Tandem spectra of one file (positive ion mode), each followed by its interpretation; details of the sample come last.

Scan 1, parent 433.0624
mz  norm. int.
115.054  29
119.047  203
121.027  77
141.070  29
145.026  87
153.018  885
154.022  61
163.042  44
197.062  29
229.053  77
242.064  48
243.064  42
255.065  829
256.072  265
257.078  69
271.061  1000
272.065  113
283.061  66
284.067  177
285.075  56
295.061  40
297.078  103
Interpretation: Formula candidates: C18H17N4O5S2+ (100% of fragment height). RT = 3.6 min

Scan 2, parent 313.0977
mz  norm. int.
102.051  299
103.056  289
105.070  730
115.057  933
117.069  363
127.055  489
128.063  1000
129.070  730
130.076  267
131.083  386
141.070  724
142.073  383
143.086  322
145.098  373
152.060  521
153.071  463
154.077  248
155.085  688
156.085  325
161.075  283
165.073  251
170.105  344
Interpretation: Fragments with one fitting formula: 143.086 C11H11+, 141.070 C11H9+, 127.055 C10H7+, 105.070 C8H9+. RT = 4.2 min

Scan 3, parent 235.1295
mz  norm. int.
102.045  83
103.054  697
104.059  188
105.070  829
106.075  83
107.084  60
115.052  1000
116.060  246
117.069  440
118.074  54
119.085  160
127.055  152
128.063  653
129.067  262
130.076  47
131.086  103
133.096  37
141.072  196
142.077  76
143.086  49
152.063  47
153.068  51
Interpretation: Unassigned. RT = 4.5 min

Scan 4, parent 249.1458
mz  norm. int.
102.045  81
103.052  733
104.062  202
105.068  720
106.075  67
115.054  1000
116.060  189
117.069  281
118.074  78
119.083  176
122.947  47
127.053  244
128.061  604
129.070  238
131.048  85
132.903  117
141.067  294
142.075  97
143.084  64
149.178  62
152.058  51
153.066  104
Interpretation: Best ion formula, uncertain: C15H21O3+. This spectrum alone may not be enough to confirm it. RT = 4.3 min

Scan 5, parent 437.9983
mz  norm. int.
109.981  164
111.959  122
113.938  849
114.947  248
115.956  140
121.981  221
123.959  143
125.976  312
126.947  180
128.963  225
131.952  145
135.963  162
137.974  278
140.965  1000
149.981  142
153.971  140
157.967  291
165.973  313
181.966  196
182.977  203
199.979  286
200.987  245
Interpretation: Likely inorganic or metal-containing ion. (p = 0.80). RT = 1.0 min

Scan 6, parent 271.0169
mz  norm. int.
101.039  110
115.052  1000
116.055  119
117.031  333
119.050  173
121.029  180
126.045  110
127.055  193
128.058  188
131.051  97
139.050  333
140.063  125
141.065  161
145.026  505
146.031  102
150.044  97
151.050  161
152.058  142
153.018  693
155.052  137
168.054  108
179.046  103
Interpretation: Fragments with one fitting formula: 127.055 C10H7+, 101.039 C8H5+. RT = 3.7 min

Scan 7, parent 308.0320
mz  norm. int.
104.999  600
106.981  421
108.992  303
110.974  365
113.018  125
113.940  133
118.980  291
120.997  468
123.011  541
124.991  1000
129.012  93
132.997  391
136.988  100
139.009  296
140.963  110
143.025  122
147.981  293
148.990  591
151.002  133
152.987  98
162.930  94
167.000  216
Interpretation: Formula candidates: C12H10N3O5S+ (93% of fragment height). Top candidate: [M+H]+ of C12H9N3O5S. Under C12H10N3O5S+: main product ions: 148.990 C4H5O4S+, 129.012 C4H5N2OS+, 124.991 C2H5O4S+, 118.980 C3H3O3S+, 110.974 CH3O4S+, 106.981 C2H3O3S+. RT = 0.9 min

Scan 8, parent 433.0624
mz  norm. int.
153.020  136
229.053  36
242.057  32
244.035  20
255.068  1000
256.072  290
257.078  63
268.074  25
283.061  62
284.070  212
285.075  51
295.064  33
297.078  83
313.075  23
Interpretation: Formula candidates: C18H17N4O5S2+ (98% of fragment height). RT = 3.5 min

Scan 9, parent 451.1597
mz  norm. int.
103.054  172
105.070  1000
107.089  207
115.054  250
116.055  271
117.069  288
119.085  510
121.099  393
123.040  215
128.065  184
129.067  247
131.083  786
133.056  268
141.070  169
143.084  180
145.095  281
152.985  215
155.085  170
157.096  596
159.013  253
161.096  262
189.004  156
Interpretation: Fragments with one fitting formula: 141.070 C11H9+, 119.085 C9H11+, 115.054 C9H7+, 105.070 C8H9+. RT = 4.4 min

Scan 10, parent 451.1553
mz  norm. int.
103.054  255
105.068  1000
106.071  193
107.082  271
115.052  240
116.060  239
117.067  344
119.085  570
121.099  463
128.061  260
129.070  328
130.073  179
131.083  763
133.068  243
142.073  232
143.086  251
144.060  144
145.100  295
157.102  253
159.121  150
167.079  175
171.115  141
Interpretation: Fragments with one fitting formula: 157.102 C12H13+, 143.086 C11H11+, 119.085 C9H11+. RT = 4.6 min

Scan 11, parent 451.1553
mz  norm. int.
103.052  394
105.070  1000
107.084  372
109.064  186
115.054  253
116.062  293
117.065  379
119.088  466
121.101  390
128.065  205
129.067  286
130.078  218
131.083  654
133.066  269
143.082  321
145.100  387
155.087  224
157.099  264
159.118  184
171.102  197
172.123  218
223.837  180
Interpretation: Fragments with one fitting formula: 121.101 C9H13+, 117.065 C4H9N2O2+, 115.054 C9H7+, 105.070 C8H9+. RT = 4.4 min

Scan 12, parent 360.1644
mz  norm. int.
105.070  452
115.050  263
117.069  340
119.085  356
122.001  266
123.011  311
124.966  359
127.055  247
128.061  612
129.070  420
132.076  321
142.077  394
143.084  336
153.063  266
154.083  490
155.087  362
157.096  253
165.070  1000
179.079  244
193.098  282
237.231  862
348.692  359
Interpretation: Fragments with one fitting formula: 127.055 C10H7+, 119.085 C9H11+, 105.070 C8H9+. RT = 4.0 min

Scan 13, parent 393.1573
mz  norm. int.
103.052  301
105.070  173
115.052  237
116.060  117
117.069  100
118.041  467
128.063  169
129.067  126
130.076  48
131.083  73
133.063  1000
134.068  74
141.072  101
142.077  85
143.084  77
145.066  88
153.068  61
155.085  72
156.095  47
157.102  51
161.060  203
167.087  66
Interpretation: Fragments with one fitting formula: 157.102 C12H13+, 105.070 C8H9+. RT = 4.6 min

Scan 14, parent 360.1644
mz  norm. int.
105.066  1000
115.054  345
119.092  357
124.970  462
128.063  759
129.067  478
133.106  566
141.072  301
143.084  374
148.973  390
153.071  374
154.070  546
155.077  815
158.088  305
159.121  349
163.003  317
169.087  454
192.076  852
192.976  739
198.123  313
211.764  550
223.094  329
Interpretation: Fragments with one fitting formula: 115.054 C9H7+. RT = 4.0 min

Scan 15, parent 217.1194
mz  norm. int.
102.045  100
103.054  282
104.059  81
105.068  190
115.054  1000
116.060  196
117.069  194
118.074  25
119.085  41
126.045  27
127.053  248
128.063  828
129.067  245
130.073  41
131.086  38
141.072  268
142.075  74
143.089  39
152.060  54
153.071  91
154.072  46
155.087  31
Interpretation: Best ion formula, uncertain: C12H18NaO2+. RT = 4.5 min

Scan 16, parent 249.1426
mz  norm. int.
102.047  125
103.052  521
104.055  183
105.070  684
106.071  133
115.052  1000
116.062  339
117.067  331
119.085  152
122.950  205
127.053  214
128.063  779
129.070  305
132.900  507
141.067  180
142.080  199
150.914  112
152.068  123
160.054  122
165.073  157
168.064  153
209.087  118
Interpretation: Fragments with one fitting formula: 119.085 C9H11+, 105.070 C8H9+. RT = 4.4 min

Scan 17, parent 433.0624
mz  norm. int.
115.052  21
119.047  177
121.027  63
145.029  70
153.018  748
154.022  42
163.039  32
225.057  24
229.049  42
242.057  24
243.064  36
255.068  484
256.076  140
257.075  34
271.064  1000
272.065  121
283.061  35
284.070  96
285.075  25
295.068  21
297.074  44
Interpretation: Formula candidates: C18H17N4O5S2+ (98% of fragment height). RT = 3.6 min

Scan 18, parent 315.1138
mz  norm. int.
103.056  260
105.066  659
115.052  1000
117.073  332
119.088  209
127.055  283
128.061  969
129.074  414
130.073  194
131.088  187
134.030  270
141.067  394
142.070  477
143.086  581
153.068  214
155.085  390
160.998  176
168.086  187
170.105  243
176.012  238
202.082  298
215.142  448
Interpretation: Best ion formula, uncertain: C17H19N2O2S+. A better scan would help confirm this. RT = 4.2 min

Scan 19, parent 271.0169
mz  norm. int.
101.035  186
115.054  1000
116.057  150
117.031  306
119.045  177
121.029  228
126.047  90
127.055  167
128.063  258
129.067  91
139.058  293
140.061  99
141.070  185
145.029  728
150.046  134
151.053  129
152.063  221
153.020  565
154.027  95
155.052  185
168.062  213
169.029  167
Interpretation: Fragments with one fitting formula: 127.055 C10H7+. RT = 3.7 min

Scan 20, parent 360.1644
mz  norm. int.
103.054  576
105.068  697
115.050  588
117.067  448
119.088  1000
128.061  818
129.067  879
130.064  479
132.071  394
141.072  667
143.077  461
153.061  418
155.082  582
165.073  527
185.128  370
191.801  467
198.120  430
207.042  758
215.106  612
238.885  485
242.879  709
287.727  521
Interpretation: Best ion formula, uncertain: C16H26NO8+. This spectrum alone may not be enough to confirm it. Much of the strong signal is not assigned to this ion. RT = 4.1 min

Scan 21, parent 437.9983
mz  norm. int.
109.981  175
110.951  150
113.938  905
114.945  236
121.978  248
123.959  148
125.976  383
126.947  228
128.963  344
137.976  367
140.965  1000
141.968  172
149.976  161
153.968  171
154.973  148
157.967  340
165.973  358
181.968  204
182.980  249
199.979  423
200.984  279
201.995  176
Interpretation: Likely inorganic or metal-containing ion. (p = 0.80). RT = 1.0 min

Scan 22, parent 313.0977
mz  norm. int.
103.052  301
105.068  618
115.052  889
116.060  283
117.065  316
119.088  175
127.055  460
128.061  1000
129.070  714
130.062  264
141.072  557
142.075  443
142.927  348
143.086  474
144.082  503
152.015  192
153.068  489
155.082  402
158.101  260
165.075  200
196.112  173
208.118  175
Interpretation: Fragments with one fitting formula: 144.082 C10H10N+, 143.086 C11H11+, 127.055 C10H7+, 117.065 C4H9N2O2+. RT = 4.3 min

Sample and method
Sample origin: Tasmannia piperita
MS platform: Xevo G2 XS Tof
Preparation in this study: Plant extract analysed by UPLC-QTOF (Xevo G2 XS) in data-dependent acquisition mode.
Material: plant extract
Project: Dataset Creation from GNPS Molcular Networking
